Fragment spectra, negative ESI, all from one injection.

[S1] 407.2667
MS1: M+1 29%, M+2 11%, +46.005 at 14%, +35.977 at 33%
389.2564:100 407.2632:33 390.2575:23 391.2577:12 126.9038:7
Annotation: Tentative composition C20H39O8-. A better scan would help confirm this. Eluted at 8.8 min.

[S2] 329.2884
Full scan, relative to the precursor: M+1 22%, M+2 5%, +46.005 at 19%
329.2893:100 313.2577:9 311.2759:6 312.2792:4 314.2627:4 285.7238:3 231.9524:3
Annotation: Tentative composition C20H41OS-. A better scan would help confirm this. Eluted at 8.9 min.

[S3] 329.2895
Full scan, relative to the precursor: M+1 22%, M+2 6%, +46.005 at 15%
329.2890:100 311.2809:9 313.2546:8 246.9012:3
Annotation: Tentative composition C20H41OS-. A better scan would help confirm this. Eluted at 8.9 min.

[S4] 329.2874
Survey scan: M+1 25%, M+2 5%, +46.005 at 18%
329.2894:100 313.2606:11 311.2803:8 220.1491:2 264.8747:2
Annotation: Tentative composition C20H41OS-. A better scan would help confirm this. Eluted at 8.9 min.

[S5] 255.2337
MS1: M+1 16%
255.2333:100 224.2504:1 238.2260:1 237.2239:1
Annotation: Composition C16H31O2-; not identified further. A better scan would help confirm this. Eluted at 8.9 min.

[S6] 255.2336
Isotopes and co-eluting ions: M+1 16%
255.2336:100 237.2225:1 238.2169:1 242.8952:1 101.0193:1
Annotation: Composition C16H31O2-; not identified further. Eluted at 9.0 min.

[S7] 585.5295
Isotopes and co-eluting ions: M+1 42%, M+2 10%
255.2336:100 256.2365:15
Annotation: Tentative formulas, best first: C36H73O3S- 0.24. Eluted at 9.0 min.

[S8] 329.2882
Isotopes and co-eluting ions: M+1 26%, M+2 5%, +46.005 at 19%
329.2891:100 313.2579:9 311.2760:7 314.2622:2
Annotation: Tentative composition C20H41OS-. A better scan would help confirm this. Eluted at 9.0 min.

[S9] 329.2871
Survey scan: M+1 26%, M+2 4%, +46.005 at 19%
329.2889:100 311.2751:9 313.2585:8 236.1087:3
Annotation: Tentative composition C20H41OS-. A better scan would help confirm this. Eluted at 9.0 min.

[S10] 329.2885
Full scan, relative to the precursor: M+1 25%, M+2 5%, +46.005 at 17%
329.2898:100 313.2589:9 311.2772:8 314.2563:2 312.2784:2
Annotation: Tentative composition C20H41OS-. A better scan would help confirm this. Eluted at 9.0 min.

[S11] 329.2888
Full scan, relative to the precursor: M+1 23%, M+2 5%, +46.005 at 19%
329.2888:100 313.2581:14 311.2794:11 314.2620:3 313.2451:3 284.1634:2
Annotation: Tentative composition C20H41OS-. A better scan would help confirm this. Eluted at 9.0 min.

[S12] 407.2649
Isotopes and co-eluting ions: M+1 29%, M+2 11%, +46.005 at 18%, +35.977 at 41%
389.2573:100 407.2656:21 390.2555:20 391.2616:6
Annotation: Composition C20H39O8-; not identified further. A better scan would help confirm this. Eluted at 9.1 min.

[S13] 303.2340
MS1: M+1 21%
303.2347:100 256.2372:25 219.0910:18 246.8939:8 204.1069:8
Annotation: Tentative composition C20H31O2-. A better scan would help confirm this. Eluted at 9.1 min.

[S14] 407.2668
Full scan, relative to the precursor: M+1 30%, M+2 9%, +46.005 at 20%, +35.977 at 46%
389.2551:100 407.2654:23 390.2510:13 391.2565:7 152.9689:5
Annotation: Composition C20H39O8-; not identified further. A better scan would help confirm this. Eluted at 9.1 min.
Peak assignments: m/z 389.2551 C20H37O7-; m/z 407.2654 C20H39O8- precursor

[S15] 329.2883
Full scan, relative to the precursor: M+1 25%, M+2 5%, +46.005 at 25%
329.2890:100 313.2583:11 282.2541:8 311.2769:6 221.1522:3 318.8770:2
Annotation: Tentative composition C20H41OS-. A better scan would help confirm this. Eluted at 9.2 min.
Peak assignments: m/z 311.2769 C20H39S-; m/z 313.2583 C19H37OS-; m/z 329.2890 C20H41OS- precursor

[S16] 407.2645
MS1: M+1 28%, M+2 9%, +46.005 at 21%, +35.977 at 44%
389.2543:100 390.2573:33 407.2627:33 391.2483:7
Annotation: Composition C20H39O8-; not identified further. A better scan would help confirm this. Eluted at 9.2 min.
Peak assignments: m/z 389.2543 C20H37O7-; m/z 407.2627 C20H39O8- precursor

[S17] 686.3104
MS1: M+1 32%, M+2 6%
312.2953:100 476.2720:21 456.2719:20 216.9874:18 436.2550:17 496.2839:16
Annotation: Tentative formulas, best first: C36H49NO10P- 0.51. If right, neutral C36H50NO10P, [M-H]-. Eluted at 9.3 min.

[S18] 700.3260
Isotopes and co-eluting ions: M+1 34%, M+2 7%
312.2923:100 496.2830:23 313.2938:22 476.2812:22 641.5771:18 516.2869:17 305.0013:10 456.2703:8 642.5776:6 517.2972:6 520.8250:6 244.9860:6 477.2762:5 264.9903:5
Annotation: Unassigned. Eluted at 9.3 min.

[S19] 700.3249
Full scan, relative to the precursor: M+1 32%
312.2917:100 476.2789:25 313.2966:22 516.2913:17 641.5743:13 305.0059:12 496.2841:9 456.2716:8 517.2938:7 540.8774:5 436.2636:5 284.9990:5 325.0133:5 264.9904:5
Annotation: No confident match or formula. Eluted at 9.4 min.

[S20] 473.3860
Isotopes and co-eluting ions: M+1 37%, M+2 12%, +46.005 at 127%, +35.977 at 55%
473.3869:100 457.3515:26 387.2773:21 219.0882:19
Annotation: Tentative composition C27H53O6-. This ion alone may not settle the call. Eluted at 9.4 min.

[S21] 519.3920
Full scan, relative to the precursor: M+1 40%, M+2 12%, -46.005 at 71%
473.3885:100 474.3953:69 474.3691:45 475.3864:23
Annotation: Composition C28H55O8-; not identified further. A better scan would help confirm this. Eluted at 9.4 min.

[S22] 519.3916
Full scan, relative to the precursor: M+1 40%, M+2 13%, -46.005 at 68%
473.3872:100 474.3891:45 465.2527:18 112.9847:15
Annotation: Composition C28H55O8-; not identified further. A better scan would help confirm this. Eluted at 9.5 min.

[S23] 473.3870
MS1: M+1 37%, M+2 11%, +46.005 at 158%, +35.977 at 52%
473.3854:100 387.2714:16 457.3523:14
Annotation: Tentative composition C27H53O6-. This ion alone may not settle the call. Eluted at 9.5 min.

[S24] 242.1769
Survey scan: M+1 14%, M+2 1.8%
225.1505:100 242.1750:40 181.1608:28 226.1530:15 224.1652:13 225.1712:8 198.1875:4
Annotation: Composition C13H24NO3-; not identified further. A better scan would help confirm this. Eluted at 9.6 min.
Peak assignments: m/z 181.1608 C12H21O-; m/z 224.1652 C13H22NO2-; m/z 225.1505 C13H21O3-; m/z 242.1750 C13H24NO3- precursor

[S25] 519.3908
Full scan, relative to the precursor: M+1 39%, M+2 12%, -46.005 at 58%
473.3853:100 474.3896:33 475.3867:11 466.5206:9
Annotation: Composition C28H55O8-; not identified further. A better scan would help confirm this. Eluted at 9.6 min.
Peak assignments: m/z 473.3853 C27H53O6-

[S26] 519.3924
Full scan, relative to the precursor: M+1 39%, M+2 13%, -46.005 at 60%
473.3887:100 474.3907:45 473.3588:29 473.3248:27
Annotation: Composition C28H55O8-; not identified further. A better scan would help confirm this. Eluted at 9.6 min.

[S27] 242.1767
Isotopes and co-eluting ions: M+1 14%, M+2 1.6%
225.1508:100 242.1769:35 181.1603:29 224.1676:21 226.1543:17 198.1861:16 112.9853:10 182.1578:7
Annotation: C13H24NO3-; most likely C13H25NO3 as [M-H]-. No structure assigned. Eluted at 9.7 min.

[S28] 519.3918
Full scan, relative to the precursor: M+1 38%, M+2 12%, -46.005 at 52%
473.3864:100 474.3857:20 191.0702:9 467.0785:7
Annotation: Composition C28H55O8-; not identified further. A better scan would help confirm this. Eluted at 9.7 min.
Peak assignments: m/z 473.3864 C27H53O6-

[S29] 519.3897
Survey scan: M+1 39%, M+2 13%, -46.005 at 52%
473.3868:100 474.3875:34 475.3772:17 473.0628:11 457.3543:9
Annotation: Composition C28H55O8-; not identified further. A better scan would help confirm this. Eluted at 9.8 min.
Peak assignments: m/z 457.3543 C26H49O6-; m/z 473.3868 C27H53O6-

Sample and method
Organism: Asparagopsis taxiformis
Mass spectrometer: Bruker timsTOF
Sample metadata: time: Spring; material: gametophyte thalli; sampling year: 2023; fractiontype: D'; site: Bat galim; chromatography: Reversed phase; Phenomenex Kinetex C18 (50 x 2.1mm,1.7um)
Dataset: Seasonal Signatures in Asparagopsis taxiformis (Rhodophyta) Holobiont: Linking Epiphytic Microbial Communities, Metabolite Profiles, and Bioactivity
